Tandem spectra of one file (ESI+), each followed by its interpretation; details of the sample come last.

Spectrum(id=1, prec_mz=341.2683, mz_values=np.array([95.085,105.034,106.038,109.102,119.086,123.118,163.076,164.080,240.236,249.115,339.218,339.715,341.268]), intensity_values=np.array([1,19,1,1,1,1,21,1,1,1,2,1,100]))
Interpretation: Ranked ion formulas (unconfirmed): C20H37O4+ (69% of fragment height). The first would be C20H36O4 as [M+H]+. Assuming C20H37O4+: main product ions: 163.076 C10H11O2+, 105.034 C7H5O+. Retention 7.1 min.

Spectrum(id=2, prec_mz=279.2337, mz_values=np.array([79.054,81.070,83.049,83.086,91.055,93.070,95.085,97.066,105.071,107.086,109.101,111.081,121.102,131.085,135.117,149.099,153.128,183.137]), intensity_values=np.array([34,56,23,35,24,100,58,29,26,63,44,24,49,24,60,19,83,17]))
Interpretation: Ion formula probably C18H31O2+. Likely class: Fatty Acyls. A better scan would help confirm this. (p = 0.90). Retention 7.1 min.
Fragment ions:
m/z 79.054 C6H7+
m/z 81.070 C6H9+
m/z 83.049 C5H7O+
m/z 83.086 C6H11+
m/z 91.055 C7H7+
m/z 93.070 C7H9+
m/z 95.085 C7H11+
m/z 97.066 C6H9O+
m/z 105.071 C8H9+
m/z 107.086 C8H11+
m/z 109.101 C8H13+
m/z 111.081 C7H11O+
m/z 121.102 C9H13+
m/z 131.085 C10H11+
m/z 135.117 C10H15+
m/z 153.128 C10H17O+
m/z 183.137 C11H19O2+

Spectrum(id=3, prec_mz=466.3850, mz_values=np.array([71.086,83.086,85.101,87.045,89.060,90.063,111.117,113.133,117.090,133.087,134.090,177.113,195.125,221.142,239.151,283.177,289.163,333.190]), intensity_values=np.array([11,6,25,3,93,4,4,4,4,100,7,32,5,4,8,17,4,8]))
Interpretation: Small ions: 89.060 C4H9O2+, 85.101 C6H13+, 83.086 C6H11+, 71.086 C5H11+. Retention 7.4 min.

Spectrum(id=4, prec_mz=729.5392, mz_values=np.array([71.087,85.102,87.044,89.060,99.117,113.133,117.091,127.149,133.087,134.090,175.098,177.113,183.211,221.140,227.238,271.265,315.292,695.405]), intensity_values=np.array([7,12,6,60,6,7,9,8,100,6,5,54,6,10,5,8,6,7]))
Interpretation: Tentatively CCCCCCCCCCCCCOCCOCCOCCOCCOCCOCCOCCOCCOCCOCCOCCOCCO or a related isomer (C37H76O13, [M+H]+). Likely class: Organooxygen compounds. (p = 0.51). Retention 7.3 min.
Fragment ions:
m/z 71.087 C5H11+
m/z 85.102 C6H13+
m/z 87.044 C4H7O2+
m/z 89.060 C4H9O2+
m/z 99.117 C7H15+
m/z 113.133 C8H17+
m/z 117.091 C6H13O2+
m/z 127.149 C9H19+
m/z 133.087 C6H13O3+
m/z 175.098 C8H15O4+
m/z 177.113 C8H17O4+
m/z 183.211 C13H27+
m/z 221.140 C10H21O5+
m/z 227.238 C15H31O+
m/z 271.265 C17H35O2+
m/z 315.292 C19H39O3+
Structure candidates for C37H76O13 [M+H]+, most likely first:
CCCCCCCCCCCCCOCCOCCOCCOCCOCCOCCOCCOCCOCCOCCOCCOCCO, p=0.36
CC(C)CCCCCCCCCCOCCOCCOCCOCCOCCOCCOCCOCCOCCOCCOCCOCCO, p=0.06
CCCCCCC(CCCCC)COCCOCCOCCOCCOCCOCCOCCOCCOCCOCCOCCOCCO, p=0.05
CCCCCCCC(CCCCC)OCCOCCOCCOCCOCCOCCOCCOCCOCCOCCOCCOCCO, p=0.04
other, p=0.49

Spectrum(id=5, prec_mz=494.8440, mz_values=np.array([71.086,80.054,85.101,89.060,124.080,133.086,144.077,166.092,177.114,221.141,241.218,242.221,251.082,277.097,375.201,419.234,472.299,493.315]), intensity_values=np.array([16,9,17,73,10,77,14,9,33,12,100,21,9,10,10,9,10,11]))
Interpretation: Small ions: 89.060 C4H9O2+, 85.101 C6H13+, 71.086 C5H11+. Retention 7.2 min.

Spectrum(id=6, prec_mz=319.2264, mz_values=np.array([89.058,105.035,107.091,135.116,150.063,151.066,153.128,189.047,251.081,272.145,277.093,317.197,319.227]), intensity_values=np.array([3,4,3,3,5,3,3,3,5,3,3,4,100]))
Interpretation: Ion formula probably C20H31O3+. A better scan would help confirm this. Retention 7.1 min.

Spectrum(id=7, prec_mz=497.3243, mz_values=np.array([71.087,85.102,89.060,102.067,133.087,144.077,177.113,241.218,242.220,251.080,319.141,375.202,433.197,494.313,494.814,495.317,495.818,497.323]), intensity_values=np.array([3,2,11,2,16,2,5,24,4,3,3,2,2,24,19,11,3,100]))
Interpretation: Small ions: 89.060 C4H9O2+, 85.102 C6H13+, 71.087 C5H11+. Retention 7.2 min.

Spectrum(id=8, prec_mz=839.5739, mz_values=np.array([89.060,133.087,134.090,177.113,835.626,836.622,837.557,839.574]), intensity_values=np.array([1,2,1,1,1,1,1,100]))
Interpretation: Ion formula probably C41H84NaO15+. A better scan would help confirm this. Retention 7.2 min.

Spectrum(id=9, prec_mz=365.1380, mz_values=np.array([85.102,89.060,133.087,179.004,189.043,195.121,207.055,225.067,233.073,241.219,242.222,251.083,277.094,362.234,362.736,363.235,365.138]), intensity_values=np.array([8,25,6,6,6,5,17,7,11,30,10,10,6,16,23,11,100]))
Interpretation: Ion formula probably C20H22NaO5+. A better scan would help confirm this. Retention 7.2 min.

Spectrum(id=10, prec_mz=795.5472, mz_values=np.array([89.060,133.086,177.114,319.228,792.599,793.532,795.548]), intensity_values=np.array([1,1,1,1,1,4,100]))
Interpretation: The ion is C39H80NaO14+. Another ion of the same compound would help confirm this. Retention 7.2 min.

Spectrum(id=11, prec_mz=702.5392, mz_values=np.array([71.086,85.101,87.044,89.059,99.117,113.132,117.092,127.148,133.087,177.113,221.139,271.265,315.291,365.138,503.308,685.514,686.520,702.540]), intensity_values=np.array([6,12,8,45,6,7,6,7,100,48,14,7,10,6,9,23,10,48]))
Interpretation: Tentatively CCCCCCCCCCCCCOCCOCCOCCOCCOCCOCCOCCOCCOCCOCCOCCO or a related isomer (C35H72O12, [M+NH4]+). Likely class: Organooxygen compounds. (p = 0.51). Retention 7.2 min.
Fragment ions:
m/z 71.086 C5H11+
m/z 85.101 C6H13+
m/z 87.044 C4H7O2+
m/z 89.059 C4H9O2+
m/z 99.117 C7H15+
m/z 113.132 C8H17+
m/z 117.092 C6H13O2+
m/z 127.148 C9H19+
m/z 133.087 C6H13O3+
m/z 177.113 C8H17O4+
m/z 221.139 C10H21O5+
m/z 271.265 C17H35O2+
m/z 315.291 C19H39O3+
m/z 503.308 C22H47O12+
m/z 685.514 C35H73O12+
m/z 702.540 precursor
Structure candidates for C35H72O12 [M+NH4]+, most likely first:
CCCCCCCCCCCCCOCCOCCOCCOCCOCCOCCOCCOCCOCCOCCOCCO, p=0.41
CC(C)CCCCCCCCCCOCCOCCOCCOCCOCCOCCOCCOCCOCCOCCOCCO, p=0.07
other, p=0.52

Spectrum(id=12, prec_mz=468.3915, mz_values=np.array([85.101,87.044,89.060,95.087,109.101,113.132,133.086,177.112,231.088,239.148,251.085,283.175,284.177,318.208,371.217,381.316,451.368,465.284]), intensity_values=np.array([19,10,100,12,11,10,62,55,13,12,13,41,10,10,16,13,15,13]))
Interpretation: Ion formula probably C24H54NO7+. A better scan would help confirm this. (p = 0.69). Retention 7.1 min.
Fragment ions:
m/z 85.101 C6H13+
m/z 87.044 C4H7O2+
m/z 109.101 C8H13+
m/z 113.132 C8H17+
m/z 239.148 C10H23O6+
m/z 283.175 C12H27O7+
Structure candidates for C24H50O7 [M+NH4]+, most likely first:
Hexaethylene glycol monododecyl ether, CCCCCCCCCCCCOCCOCCOCCOCCOCCOCCO, p=0.25
other, p=0.75

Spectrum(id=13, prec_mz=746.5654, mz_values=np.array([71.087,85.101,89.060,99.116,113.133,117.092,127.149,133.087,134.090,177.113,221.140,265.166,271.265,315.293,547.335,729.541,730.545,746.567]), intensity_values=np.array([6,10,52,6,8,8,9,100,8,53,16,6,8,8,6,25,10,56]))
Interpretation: Ion formula probably C37H80NO13+. A better scan would help confirm this. (p = 0.52). Retention 7.2 min.
Fragment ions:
m/z 71.087 C5H11+
m/z 85.101 C6H13+
m/z 89.060 C4H9O2+
m/z 99.116 C7H15+
m/z 113.133 C8H17+
m/z 117.092 C6H13O2+
m/z 127.149 C9H19+
m/z 133.087 C6H13O3+
m/z 177.113 C8H17O4+
m/z 221.140 C10H21O5+
m/z 265.166 C12H25O6+
m/z 271.265 C17H35O2+
m/z 547.335 C24H51O13+
m/z 729.541 C37H77O13+
m/z 746.567 precursor
Structure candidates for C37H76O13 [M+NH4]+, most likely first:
CCCCCCCCCCCCCOCCOCCOCCOCCOCCOCCOCCOCCOCCOCCOCCOCCO, p=0.20
other, p=0.80

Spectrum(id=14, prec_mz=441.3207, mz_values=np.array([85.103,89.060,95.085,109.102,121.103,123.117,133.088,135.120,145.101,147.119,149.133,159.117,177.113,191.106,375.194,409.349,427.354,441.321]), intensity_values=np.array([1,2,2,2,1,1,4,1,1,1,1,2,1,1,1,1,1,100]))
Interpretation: Ion formula probably C25H45O6+. The call may need more than this one scan. (p = 0.52). Retention 7.2 min.
Fragment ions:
m/z 95.085 C7H11+
m/z 109.102 C8H13+
m/z 123.117 C9H15+
m/z 145.101 C11H13+
m/z 149.133 C11H17+
m/z 159.117 C12H15+
m/z 191.106 C12H15O2+
m/z 441.321 precursor

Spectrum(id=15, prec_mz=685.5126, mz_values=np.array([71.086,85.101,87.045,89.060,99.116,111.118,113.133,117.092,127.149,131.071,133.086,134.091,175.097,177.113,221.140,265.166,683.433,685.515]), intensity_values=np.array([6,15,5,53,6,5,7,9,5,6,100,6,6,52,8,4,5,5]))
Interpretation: Tentatively CCCCCCCCCCCCCOCCOCCOCCOCCOCCOCCOCCOCCOCCOCCOCCO or a related isomer (C35H72O12, [M+H]+). Likely class: Organooxygen compounds. (p = 0.50). Retention 7.2 min.
Fragment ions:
m/z 71.086 C5H11+
m/z 85.101 C6H13+
m/z 87.045 C4H7O2+
m/z 89.060 C4H9O2+
m/z 99.116 C7H15+
m/z 111.118 C8H15+
m/z 113.133 C8H17+
m/z 117.092 C6H13O2+
m/z 127.149 C9H19+
m/z 131.071 C6H11O3+
m/z 133.086 C6H13O3+
m/z 175.097 C8H15O4+
m/z 177.113 C8H17O4+
m/z 221.140 C10H21O5+
m/z 265.166 C12H25O6+
m/z 685.515 precursor
Structure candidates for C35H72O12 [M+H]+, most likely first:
CCCCCCCCCCCCCOCCOCCOCCOCCOCCOCCOCCOCCOCCOCCOCCO, p=0.42
CC(C)CCCCCCCCCCOCCOCCOCCOCCOCCOCCOCCOCCOCCOCCOCCO, p=0.05
other, p=0.53

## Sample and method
Sample origin: Homo sapiens
Mass spectrometer: maXis
Preparation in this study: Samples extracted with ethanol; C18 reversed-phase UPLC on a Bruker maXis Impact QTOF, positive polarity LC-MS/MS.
Material: oral cavity swab
Clinical group: healthy late preterm infant
Method: C18 RP-UPLC maXis Impact positive mode
Accession: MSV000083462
